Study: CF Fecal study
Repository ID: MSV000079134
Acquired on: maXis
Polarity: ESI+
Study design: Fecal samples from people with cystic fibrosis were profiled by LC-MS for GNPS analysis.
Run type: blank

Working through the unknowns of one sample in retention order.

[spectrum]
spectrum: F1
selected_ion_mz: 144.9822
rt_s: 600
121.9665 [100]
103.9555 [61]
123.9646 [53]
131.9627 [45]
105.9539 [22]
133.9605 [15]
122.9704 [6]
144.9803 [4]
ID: Likely inorganic or metal-containing ion.

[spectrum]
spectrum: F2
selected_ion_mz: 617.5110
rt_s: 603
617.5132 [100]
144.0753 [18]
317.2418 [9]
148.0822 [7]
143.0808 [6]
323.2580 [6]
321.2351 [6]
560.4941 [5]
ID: Tentative composition C37H70NaO5+. A better scan would help confirm this.

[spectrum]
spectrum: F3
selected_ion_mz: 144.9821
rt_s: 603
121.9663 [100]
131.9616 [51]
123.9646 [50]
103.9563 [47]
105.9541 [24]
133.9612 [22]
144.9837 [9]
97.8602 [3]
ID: Likely inorganic or metal-containing ion.

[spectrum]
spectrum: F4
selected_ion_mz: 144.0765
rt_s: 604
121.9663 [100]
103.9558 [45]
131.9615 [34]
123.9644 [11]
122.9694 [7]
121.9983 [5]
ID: Likely inorganic or metal-containing ion.

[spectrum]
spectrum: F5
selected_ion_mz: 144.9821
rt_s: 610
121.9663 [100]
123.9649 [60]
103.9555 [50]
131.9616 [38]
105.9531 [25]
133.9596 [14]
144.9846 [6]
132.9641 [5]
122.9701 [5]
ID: Likely inorganic or metal-containing ion.

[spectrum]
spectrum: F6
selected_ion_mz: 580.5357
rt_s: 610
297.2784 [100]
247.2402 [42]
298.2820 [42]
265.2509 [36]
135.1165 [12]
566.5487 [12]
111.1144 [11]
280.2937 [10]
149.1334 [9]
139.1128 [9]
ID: Small ions: 135.1165 C10H15+.

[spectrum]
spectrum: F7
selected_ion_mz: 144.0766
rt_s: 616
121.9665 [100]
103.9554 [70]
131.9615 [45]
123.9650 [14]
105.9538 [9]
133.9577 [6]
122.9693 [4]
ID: Likely inorganic or metal-containing ion.

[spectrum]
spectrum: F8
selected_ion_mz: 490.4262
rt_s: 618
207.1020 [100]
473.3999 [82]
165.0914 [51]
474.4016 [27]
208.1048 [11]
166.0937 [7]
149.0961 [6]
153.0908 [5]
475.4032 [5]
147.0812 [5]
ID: [M+NH4]+ of C31H52O3; probably alpha-TOCHOPHERYL ACETATE, CC(=O)Oc1c(C)c(C)c2c(c1C)CCC(C)(CCCC(C)CCCC(C)CCCC(C)C)O2 or a near isomer.
Chance of each structure for C31H52O3 [M+NH4]+: alpha-TOCHOPHERYL ACETATE, CC(=O)Oc1c(C)c(C)c2c(c1C)CCC(C)(CCCC(C)CCCC(C)CCCC(C)C)O2 (0.79); none of these (0.21)
Assigned peaks: 473.3999 C31H53O3+ (loss of NH3); 207.1020 C12H15O3+; 165.0914 C10H13O2+; 153.0908 C9H13O2+; 149.0961 C10H13O+; 147.0812 C10H11O+

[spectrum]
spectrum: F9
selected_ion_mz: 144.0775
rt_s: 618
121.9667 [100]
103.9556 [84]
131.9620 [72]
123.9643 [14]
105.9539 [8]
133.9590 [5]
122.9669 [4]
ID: Likely inorganic or metal-containing ion.

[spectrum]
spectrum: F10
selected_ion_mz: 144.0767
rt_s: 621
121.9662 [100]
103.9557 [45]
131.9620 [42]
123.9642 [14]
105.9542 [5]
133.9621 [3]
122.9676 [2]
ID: Likely inorganic or metal-containing ion.

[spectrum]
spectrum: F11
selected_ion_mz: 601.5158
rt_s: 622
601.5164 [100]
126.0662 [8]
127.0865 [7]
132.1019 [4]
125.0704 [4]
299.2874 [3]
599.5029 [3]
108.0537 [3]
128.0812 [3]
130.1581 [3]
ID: The ion is C37H70NaO4+. Another ion of the same compound would help confirm this.

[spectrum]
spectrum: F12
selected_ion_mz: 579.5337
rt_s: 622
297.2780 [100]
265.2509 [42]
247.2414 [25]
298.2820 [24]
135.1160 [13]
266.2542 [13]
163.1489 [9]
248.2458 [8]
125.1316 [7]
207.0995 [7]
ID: Tentative composition C37H71O4+.
Assigned peaks: 297.2780 C19H37O2+; 265.2509 C18H33O+; 247.2414 C18H31+; 163.1489 C12H19+; 135.1160 C10H15+; 125.1316 C9H17+

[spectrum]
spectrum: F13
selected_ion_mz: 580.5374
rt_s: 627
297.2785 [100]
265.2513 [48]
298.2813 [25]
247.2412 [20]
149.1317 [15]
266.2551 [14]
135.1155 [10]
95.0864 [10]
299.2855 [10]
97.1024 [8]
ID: Small ions: 149.1317 C11H17+, 95.0864 C7H11+.

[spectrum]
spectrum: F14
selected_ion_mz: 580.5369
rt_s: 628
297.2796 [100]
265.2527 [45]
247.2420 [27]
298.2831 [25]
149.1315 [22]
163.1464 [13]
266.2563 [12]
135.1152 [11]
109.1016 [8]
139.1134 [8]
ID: Small ions: 149.1315 C11H17+, 109.1016 C8H13+.

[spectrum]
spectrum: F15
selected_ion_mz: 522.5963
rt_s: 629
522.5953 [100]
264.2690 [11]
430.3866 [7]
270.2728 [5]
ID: The ion is C36H76N+.

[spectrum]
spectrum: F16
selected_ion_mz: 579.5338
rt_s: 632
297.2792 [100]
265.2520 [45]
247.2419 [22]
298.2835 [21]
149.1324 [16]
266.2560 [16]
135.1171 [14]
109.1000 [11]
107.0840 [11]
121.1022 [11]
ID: Tentative composition C37H71O4+.
Assigned peaks: 297.2792 C19H37O2+; 265.2520 C18H33O+; 247.2419 C18H31+; 149.1324 C11H17+; 135.1171 C10H15+

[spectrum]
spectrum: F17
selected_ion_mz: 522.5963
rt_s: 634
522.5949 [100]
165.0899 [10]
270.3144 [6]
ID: The ion is C36H76N+. A better scan would help confirm this.

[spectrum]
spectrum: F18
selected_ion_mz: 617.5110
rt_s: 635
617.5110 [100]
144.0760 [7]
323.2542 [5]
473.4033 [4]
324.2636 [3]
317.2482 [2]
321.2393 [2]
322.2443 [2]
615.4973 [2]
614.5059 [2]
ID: Tentative composition C37H70NaO5+. A better scan would help confirm this.

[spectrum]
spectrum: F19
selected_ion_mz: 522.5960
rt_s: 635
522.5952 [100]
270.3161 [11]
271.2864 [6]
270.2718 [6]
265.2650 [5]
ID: Tentative composition C36H76N+.

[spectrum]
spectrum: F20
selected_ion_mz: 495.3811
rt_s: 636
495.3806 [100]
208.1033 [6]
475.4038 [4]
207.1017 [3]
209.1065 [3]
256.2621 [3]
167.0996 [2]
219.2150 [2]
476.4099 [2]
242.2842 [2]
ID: Tentative composition C31H52NaO3+.

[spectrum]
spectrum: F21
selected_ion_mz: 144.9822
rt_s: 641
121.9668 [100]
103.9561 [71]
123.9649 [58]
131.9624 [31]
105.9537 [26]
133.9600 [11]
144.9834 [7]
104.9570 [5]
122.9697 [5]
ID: Likely inorganic or metal-containing ion.

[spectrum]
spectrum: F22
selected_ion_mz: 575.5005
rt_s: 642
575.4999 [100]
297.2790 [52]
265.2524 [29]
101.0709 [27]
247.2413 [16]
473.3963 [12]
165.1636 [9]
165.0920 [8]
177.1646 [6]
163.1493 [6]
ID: Tentative composition C35H68NaO4+. A better scan would help confirm this.
Chance of each structure for C35H68O4 [M+Na]+: 3-hexadecanoyloxypropyl hexadecanoate, CCCCCCCCCCCCCCCC(=O)OCCCOC(=O)CCCCCCCCCCCCCCC (0.05); 2-hexadecanoyloxypropyl hexadecanoate, CCCCCCCCCCCCCCCC(=O)OCC(C)OC(=O)CCCCCCCCCCCCCCC (0.03); methyl 18-hexadecanoyloxyoctadecanoate, CCCCCCCCCCCCCCCC(=O)OCCCCCCCCCCCCCCCCCC(=O)OC (0.03); none of these (0.89)
Assigned peaks: 575.4999 C35H68NaO4+ precursor; 473.3963 C29H54NaO3+ (loss of C6H14O); 297.2790 C19H37O2+; 265.2524 C18H33O+; 247.2413 C18H31+; 177.1646 C13H21+; 165.1636 C12H21+

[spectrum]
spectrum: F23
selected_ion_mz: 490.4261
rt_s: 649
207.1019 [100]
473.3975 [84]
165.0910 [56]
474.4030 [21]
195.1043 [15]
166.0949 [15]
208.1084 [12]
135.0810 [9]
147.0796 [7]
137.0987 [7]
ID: [M+NH4]+ of C31H52O3; probably alpha-TOCHOPHERYL ACETATE, CC(=O)Oc1c(C)c(C)c2c(c1C)CCC(C)(CCCC(C)CCCC(C)CCCC(C)C)O2 or a near isomer. Class: Prenol lipids.
Chance of each structure for C31H52O3 [M+NH4]+: alpha-TOCHOPHERYL ACETATE, CC(=O)Oc1c(C)c(C)c2c(c1C)CCC(C)(CCCC(C)CCCC(C)CCCC(C)C)O2 (0.79); none of these (0.21)
Assigned peaks: 473.3975 C31H53O3+ (loss of NH3); 208.1084 C12H16O3+•; 207.1019 C12H15O3+; 165.0910 C10H13O2+; 147.0796 C10H11O+; 135.0810 C9H11O+

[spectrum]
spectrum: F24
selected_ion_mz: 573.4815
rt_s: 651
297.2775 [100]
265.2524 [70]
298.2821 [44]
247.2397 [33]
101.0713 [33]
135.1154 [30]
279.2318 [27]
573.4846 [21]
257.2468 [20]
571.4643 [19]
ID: Small ions: 101.0713 C4H9N2O+.

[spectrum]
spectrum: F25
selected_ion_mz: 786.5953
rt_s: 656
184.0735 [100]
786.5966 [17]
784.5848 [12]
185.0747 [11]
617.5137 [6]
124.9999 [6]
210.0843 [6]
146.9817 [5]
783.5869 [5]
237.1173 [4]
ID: The ion is C44H85NO8P+. A better scan would help confirm this.
Assigned peaks: 786.5966 C44H85NO8P+ precursor; 617.5137 C39H69O5+ (loss of C5H16NO3P); 184.0735 C5H15NO4P+; 124.9999 C2H6O4P+

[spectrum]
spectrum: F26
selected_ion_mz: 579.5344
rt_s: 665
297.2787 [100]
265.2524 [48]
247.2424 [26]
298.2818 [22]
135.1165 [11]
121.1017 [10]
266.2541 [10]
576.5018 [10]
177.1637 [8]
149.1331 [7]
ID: Tentative composition C37H71O4+.
Assigned peaks: 297.2787 C19H37O2+; 265.2524 C18H33O+; 247.2424 C18H31+; 177.1637 C13H21+; 149.1331 C11H17+; 135.1165 C10H15+; 121.1017 C9H13+

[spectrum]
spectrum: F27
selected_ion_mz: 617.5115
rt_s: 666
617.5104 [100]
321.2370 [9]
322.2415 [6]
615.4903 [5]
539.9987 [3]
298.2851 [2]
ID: The ion is C37H70NaO5+. A better scan would help confirm this.

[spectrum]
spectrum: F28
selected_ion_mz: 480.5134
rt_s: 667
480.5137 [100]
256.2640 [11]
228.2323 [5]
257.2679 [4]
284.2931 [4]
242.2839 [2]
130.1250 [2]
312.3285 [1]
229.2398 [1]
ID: [M+H]+ of C32H65NO; a weak lead is N-hexadecylhexadecanamide, CCCCCCCCCCCCCCCCNC(=O)CCCCCCCCCCCCCCC or something close to it.
Chance of each structure for C32H65NO [M+H]+: N-octadecyltetradecanamide, CCCCCCCCCCCCCCCCCCNC(=O)CCCCCCCCCCCCC (0.30); N-hexadecylhexadecanamide, CCCCCCCCCCCCCCCCNC(=O)CCCCCCCCCCCCCCC (0.19); N-tetradecyloctadecanamide, CCCCCCCCCCCCCCCCCC(=O)NCCCCCCCCCCCCCC (0.07); none of these (0.44)
Assigned peaks: 480.5137 C32H66NO+ precursor; 284.2931 C18H38NO+ (loss of C14H28); 256.2640 C16H34NO+; 242.2839 C16H36N+; 228.2323 C14H30NO+

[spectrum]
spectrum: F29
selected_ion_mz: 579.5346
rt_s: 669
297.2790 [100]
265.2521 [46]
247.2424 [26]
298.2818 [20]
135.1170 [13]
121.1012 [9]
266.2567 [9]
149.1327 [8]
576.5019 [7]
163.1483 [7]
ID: Tentative composition C37H71O4+.
Assigned peaks: 297.2790 C19H37O2+; 265.2521 C18H33O+; 247.2424 C18H31+; 163.1483 C12H19+; 149.1327 C11H17+; 135.1170 C10H15+; 121.1012 C9H13+

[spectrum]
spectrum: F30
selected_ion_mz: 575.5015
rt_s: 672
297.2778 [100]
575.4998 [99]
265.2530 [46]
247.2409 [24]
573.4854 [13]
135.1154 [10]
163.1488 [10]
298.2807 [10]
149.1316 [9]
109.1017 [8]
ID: Likely formula C35H68O4 ([M+Na]+, ion C35H68NaO4+).
Chance of each structure for C35H68O4 [M+Na]+: 3-hexadecanoyloxypropyl hexadecanoate, CCCCCCCCCCCCCCCC(=O)OCCCOC(=O)CCCCCCCCCCCCCCC (0.08); 2-hexadecanoyloxypropyl hexadecanoate, CCCCCCCCCCCCCCCC(=O)OCC(C)OC(=O)CCCCCCCCCCCCCCC (0.05); methyl 18-hexadecanoyloxyoctadecanoate, CCCCCCCCCCCCCCCC(=O)OCCCCCCCCCCCCCCCCCC(=O)OC (0.05); none of these (0.82)
Assigned peaks: 575.4998 C35H68NaO4+ precursor; 297.2778 C19H37O2+; 265.2530 C18H33O+; 163.1488 C12H19+; 149.1316 C11H17+; 109.1017 C8H13+
